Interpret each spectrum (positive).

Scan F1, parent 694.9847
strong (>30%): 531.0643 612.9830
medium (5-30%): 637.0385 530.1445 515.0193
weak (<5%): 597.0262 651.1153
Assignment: Reads as inorganic or metal-containing ion. A better scan would help confirm this. Eluted at 2.7 min.

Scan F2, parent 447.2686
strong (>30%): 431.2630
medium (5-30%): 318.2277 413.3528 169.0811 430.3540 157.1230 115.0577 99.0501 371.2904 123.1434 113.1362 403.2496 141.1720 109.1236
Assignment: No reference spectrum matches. No formula scored well. Precursor loses C5H7NO3 to 318.2277. Low-mass fragments fit 157.1230 C9H17O2+. Eluted at 3.1 min.

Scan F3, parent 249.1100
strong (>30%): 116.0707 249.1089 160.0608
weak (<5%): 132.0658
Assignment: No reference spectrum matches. No formula scored well. Low-mass fragments fit 160.0608 C6H10NO4+, 116.0707 C5H10NO2+. Eluted at 2.3 min.

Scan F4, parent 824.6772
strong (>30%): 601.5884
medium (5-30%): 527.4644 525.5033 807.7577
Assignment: The ion is C52H90NO6+. A better scan would help confirm this. Eluted at 25.6 min.

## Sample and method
Species: Homo sapiens
Acquired on: LTQ Velos ETD
This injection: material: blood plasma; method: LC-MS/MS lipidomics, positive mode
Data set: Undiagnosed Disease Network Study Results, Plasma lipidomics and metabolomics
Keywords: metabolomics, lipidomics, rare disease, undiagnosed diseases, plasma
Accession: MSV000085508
